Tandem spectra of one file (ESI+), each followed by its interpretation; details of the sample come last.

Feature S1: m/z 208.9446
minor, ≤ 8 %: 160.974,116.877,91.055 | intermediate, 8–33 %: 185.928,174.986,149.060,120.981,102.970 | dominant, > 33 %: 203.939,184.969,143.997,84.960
Likely inorganic or metal-containing ion. Observed at 53 s.

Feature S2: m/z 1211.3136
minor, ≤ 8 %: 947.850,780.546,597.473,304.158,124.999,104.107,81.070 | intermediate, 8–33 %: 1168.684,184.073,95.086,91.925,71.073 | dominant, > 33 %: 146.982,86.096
No confident formula. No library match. Observed at 515 s.

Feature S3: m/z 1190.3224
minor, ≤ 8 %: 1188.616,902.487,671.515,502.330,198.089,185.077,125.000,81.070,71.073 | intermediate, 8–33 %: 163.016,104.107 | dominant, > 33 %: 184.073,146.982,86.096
No confident formula. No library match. Observed at 535 s.

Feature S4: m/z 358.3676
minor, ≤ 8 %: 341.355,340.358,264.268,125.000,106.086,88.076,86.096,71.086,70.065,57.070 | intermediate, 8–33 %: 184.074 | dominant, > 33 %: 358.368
Neutral losses: H2O to 340.358. No confident formula. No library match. Observed at 509 s.

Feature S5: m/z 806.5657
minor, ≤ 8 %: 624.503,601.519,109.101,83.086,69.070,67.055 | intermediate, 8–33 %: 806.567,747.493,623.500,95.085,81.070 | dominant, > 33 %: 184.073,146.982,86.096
Ion C44H82NNaO8P+, likely [M+Na]+ of C44H82NO8P; structure open. Observed at 584 s.
Peak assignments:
806.567 C44H82NNaO8P+ precursor
747.493 C41H73NaO8P+
601.519 C39H69O4+
146.982 C2H5NaO4P+
109.101 C8H13+
95.085 C7H11+
86.096 C5H12N+
83.086 C6H11+
81.070 C6H9+
69.070 C5H9+
67.055 C5H7+

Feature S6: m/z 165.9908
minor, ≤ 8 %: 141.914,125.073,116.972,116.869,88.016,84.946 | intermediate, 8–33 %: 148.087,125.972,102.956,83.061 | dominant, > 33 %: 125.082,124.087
No confident formula. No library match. Observed at 744 s.

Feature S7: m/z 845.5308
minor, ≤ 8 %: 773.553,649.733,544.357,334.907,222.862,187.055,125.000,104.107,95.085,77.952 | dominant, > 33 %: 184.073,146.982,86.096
No confident formula. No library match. Observed at 534 s.

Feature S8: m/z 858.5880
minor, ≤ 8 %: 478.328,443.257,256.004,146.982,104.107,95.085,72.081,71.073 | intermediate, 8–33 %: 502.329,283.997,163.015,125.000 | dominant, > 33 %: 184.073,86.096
Ion C46H85NO11P+, likely [M+H]+ of C46H84NO11P; structure open. Observed at 554 s.
Possible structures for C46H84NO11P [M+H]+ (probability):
CCC=CCC(C=CC1C2CC(OO2)C1CC=CCCCC(=O)OC(COCCCCCCCCCCCCCCCCCC)COP(=O)([O-])OCC[N+](C)(C)C)OO 0.05
CCCCCCCCCCCCCCCCCC(=O)OCC(COP(=O)([O-])OCC[N+](C)(C)C)OC(=O)CCCC=CCC1C(O)CC(=O)C1C=CC(O)CCCCC 0.04
other 0.91
Peak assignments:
502.329 C26H49NO6P+
478.328 C24H49NO6P+
184.073 C5H15NO4P+
163.015 C5H8O4P+
125.000 C2H6O4P+
104.107 C5H14NO+
86.096 C5H12N+

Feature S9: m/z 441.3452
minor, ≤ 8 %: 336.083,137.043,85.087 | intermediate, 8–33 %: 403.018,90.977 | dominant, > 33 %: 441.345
The ion is C26H46N2NaO2+. This ion alone may not settle the call. Observed at 401 s.

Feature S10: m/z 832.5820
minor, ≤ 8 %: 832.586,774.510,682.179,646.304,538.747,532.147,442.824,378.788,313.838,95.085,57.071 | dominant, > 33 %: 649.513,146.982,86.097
Ion formula probably C46H84NNaO8P+. This scan alone may not settle the call. Observed at 690 s.
Peak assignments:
832.586 C46H84NNaO8P+ precursor
146.982 C2H5NaO4P+
95.085 C7H11+
86.097 C5H12N+
57.071 C4H9+

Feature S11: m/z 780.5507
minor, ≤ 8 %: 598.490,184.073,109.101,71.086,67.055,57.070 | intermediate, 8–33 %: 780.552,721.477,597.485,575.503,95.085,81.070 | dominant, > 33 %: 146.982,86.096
Ion C42H80NNaO8P+, likely [M+Na]+ of C42H80NO8P; structure open. Observed at 456 s.
Peak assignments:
780.552 C42H80NNaO8P+ precursor
721.477 C39H71NaO8P+
146.982 C2H5NaO4P+
109.101 C8H13+
95.085 C7H11+
86.096 C5H12N+
81.070 C6H9+
71.086 C5H11+
67.055 C5H7+
57.070 C4H9+

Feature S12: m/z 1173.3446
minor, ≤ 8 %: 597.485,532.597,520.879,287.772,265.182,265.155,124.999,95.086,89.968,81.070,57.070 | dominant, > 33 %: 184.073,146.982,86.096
No confident formula. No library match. Observed at 507 s.

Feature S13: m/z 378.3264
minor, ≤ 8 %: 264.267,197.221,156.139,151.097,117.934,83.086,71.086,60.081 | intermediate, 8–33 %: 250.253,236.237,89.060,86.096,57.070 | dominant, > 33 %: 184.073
No confident formula. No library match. Observed at 564 s.

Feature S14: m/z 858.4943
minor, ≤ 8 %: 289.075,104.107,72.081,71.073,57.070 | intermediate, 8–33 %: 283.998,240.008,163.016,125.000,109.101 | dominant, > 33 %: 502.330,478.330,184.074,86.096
No confident formula. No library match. Observed at 462 s.

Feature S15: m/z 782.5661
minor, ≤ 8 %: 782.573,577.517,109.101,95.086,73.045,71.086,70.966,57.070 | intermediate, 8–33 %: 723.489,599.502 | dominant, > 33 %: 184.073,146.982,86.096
Ion C42H82NNaO8P+, likely [M+Na]+ of C42H82NO8P; structure open. Observed at 718 s.
Peak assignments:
782.573 C42H82NNaO8P+ precursor
146.982 C2H5NaO4P+
109.101 C8H13+
95.086 C7H11+
86.096 C5H12N+
71.086 C5H11+
57.070 C4H9+

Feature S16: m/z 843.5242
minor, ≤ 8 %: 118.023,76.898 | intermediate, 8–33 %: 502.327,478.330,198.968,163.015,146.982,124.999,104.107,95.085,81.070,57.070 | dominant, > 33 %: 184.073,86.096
No confident formula. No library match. Observed at 492 s.

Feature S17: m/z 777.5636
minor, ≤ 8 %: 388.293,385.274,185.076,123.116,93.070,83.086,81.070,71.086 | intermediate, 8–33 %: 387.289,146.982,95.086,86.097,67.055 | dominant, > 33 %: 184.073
Ion formula probably C45H79NO7P+. Observed at 608 s.

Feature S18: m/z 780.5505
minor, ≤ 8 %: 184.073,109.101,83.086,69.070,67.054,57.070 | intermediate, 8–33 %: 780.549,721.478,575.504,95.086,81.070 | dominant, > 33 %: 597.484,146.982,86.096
Ion C42H80NNaO8P+, likely [M+Na]+ of C42H80NO8P; structure open. Observed at 426 s.
Peak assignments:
780.549 C42H80NNaO8P+ precursor
721.478 C39H71NaO8P+
575.504 C37H67O4+
146.982 C2H5NaO4P+
109.101 C8H13+
95.086 C7H11+
86.096 C5H12N+
83.086 C6H11+
81.070 C6H9+
67.054 C5H7+
57.070 C4H9+

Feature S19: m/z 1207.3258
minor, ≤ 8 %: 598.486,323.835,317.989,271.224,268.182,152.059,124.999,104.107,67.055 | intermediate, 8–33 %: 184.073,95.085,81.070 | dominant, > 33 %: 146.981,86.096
No confident formula. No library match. Observed at 524 s.

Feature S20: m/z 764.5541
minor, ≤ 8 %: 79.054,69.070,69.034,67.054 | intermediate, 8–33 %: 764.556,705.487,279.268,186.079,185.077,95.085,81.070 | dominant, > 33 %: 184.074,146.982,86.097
Ion formula probably C42H80NNaO7P+. Likely class: Glycerophospholipids. Observed at 605 s.
Peak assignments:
764.556 C42H80NNaO7P+ precursor
279.268 C19H35O+
146.982 C2H5NaO4P+
95.085 C7H11+
86.097 C5H12N+
81.070 C6H9+
79.054 C6H7+
69.070 C5H9+
69.034 C4H5O+
67.054 C5H7+

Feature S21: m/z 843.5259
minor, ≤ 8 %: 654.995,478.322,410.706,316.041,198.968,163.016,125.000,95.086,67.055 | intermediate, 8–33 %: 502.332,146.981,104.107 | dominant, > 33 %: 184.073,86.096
No confident formula. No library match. Observed at 523 s.

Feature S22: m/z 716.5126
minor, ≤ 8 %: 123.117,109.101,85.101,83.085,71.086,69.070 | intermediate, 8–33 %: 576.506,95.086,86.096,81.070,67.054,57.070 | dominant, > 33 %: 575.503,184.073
No confident formula. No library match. Observed at 596 s.

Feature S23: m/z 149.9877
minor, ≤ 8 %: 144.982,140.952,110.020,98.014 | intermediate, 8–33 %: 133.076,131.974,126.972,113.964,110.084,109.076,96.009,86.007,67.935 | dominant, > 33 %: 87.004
No confident formula. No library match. Observed at 543 s.

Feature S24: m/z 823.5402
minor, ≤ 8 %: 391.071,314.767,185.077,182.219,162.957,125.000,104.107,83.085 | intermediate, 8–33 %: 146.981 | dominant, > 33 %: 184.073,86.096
No confident formula. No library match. Observed at 511 s.

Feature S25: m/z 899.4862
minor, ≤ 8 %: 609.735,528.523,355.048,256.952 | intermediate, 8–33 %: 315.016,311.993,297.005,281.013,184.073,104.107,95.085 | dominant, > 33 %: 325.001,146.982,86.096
No confident formula. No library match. Observed at 533 s.

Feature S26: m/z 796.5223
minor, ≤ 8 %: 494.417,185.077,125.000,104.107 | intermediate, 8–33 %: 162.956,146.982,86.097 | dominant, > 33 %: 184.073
Ion formula probably C45H76NNaO7P+. This ion alone may not settle the call. Observed at 476 s.
Peak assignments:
146.982 C2H5NaO4P+
86.097 C5H12N+

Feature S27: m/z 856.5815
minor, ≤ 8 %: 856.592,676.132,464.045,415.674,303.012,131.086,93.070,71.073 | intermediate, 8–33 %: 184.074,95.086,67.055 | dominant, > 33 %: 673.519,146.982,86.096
Probably PC 40:6, C48H84NO8P, as [M+Na]+. Observed at 621 s.
Peak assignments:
856.592 C48H84NNaO8P+ precursor
146.982 C2H5NaO4P+
131.086 C10H11+
95.086 C7H11+
93.070 C7H9+
86.096 C5H12N+
67.055 C5H7+

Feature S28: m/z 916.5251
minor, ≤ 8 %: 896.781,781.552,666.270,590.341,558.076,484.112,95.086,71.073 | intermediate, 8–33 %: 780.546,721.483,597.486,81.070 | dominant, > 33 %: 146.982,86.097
No confident formula. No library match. Observed at 514 s.

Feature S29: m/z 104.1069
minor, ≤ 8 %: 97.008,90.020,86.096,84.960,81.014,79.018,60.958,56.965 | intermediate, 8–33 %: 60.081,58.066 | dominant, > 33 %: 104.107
Ion formula probably C5H14NO+. Observed at 16 s.
Peak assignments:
104.107 C5H14NO+ precursor
60.081 C3H10N+
58.066 C3H8N+

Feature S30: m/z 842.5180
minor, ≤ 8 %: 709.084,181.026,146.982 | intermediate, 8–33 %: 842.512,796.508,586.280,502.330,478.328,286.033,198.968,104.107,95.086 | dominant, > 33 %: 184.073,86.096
No confident formula. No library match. Observed at 462 s.

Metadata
Sample origin: Homo sapiens
Acquired on: Q Exactive
This injection: dose: dilution factor 625; material: serum (NIST SRM 1950); extract: 80% ethanol; method: Kinetex 1.7 um C18
Study: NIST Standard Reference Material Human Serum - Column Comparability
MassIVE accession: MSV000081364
